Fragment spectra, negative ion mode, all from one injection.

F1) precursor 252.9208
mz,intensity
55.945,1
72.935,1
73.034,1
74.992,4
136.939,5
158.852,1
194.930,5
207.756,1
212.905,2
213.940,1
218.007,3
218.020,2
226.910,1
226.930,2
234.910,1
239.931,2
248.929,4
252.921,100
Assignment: Reads as inorganic or metal-containing ion. It comes off at 958 s. CE 35.

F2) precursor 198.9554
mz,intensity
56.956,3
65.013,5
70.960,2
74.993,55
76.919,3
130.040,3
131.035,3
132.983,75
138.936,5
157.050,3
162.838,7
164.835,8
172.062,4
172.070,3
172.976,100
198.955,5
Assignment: Reads as inorganic or metal-containing ion. It comes off at 965 s. CE 35.

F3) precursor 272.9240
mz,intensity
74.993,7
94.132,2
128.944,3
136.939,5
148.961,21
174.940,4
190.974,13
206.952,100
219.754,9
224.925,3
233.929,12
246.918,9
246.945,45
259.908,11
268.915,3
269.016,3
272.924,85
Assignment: Reads as inorganic or metal-containing ion. It comes off at 962 s. CE 35.

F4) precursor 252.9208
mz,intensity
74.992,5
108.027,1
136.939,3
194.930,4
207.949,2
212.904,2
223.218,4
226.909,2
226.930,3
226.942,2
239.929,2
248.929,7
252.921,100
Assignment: Reads as inorganic or metal-containing ion. It comes off at 984 s. CE 35.

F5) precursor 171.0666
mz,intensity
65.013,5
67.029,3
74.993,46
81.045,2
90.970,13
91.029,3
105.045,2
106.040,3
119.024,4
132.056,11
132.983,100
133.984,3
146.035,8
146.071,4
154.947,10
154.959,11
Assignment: Best ion formula, uncertain: C9H7N4-. Possibly formed in the source. Much of the strong signal is not assigned to this ion. It comes off at 972 s. CE 35.

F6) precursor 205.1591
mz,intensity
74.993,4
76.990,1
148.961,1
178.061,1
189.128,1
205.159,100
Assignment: Best ion formula, uncertain: C14H21O-. It comes off at 975 s. CE 35.

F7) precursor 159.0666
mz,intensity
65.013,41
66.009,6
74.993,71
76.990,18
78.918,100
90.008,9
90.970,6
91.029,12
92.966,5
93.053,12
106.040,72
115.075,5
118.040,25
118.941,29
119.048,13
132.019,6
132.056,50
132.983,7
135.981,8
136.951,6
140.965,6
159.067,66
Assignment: Best ion formula, uncertain: C8H7N4-. This spectrum alone may not be enough to confirm it. It comes off at 957 s. CE 35.

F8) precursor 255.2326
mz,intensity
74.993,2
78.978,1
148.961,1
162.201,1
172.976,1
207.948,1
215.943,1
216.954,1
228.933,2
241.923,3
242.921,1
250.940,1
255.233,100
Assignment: Composition C16H31O2-; not identified further. It comes off at 966 s. CE 35.

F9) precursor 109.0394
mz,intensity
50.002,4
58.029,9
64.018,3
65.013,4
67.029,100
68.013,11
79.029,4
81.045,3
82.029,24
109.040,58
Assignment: Precursor loses HCN to 82.029, C2H2O to 67.029. It comes off at 967 s. CE 35.

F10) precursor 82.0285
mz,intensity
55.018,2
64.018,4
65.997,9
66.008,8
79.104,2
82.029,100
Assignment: Precursor loses H2O to 64.018, HCN to 55.018. It comes off at 984 s. CE 35.

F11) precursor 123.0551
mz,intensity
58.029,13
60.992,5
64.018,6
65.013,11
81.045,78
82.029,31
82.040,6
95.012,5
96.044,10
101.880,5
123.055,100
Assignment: Precursor loses HCN to 96.044, C2H2O to 81.045. It comes off at 945 s. CE 35.

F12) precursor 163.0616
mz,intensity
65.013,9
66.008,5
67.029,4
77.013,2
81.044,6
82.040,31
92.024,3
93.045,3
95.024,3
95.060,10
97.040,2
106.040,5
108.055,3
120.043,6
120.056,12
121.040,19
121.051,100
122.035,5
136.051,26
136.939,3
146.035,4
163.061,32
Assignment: Best ion formula, uncertain: C7H7N4O-. Another ion of the same compound would help confirm this. It comes off at 972 s. CE 35.

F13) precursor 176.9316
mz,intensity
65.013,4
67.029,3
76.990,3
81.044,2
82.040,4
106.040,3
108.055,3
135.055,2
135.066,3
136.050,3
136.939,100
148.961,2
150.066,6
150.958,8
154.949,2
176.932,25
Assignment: Reads as inorganic or metal-containing ion. It comes off at 962 s. CE 35.

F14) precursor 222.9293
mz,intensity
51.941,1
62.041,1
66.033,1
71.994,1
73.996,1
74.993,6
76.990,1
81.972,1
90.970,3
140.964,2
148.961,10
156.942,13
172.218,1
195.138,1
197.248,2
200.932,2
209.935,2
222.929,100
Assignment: Reads as inorganic or metal-containing ion. It comes off at 958 s. CE 35.

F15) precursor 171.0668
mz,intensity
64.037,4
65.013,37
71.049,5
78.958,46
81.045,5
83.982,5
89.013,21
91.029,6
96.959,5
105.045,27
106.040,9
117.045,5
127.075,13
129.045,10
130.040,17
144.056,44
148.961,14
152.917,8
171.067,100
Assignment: Best ion formula, uncertain: C9H7N4-. This spectrum alone may not be enough to confirm it. It comes off at 942 s. CE 35.

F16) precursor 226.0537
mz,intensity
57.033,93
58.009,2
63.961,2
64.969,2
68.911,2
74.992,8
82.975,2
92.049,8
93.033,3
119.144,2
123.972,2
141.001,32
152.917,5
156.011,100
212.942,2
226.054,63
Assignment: Best ion formula, uncertain: C10H12NO3S-. This spectrum alone may not be enough to confirm it. It comes off at 955 s. CE 35.

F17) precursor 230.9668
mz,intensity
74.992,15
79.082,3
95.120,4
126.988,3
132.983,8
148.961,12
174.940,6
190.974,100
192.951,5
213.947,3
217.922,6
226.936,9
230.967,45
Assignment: Reads as inorganic or metal-containing ion. It comes off at 965 s. CE 35.

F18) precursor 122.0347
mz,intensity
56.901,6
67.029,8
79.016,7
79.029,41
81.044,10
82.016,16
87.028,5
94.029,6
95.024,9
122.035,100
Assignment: Precursor loses HCN to 95.024, HNCO to 79.029. It comes off at 966 s. CE 35.

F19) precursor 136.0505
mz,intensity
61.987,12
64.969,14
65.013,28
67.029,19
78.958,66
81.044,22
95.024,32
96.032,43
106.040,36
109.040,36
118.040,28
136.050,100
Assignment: Precursor loses H2O to 118.040, HCN to 109.040, CH2O to 106.040. It comes off at 952 s. CE 35.

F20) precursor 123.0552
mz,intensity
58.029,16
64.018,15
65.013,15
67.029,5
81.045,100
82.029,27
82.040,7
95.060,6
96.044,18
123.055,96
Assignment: Precursor loses HCN to 96.044, C2H2O to 81.045. It comes off at 969 s. CE 35.

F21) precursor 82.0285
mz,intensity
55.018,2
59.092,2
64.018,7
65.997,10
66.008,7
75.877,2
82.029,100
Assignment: Precursor loses H2O to 64.018, HCN to 55.018. It comes off at 964 s. CE 35.

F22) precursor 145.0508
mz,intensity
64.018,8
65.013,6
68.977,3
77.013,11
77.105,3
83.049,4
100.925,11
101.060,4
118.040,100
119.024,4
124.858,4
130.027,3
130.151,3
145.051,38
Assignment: Best ion formula, uncertain: C6H9O4-. This spectrum alone may not be enough to confirm it. Much of the strong signal is not assigned to this ion. It comes off at 954 s. CE 35.

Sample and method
Mass spectrometer: Q Exactive
Sample: method: HILIC negative mode DDA; run type: pooled QC; chromatography: HILIC; SeQuant ZIC- pHILIC (150 x 2.1mm,5um); material: Marine particulate matter
Study: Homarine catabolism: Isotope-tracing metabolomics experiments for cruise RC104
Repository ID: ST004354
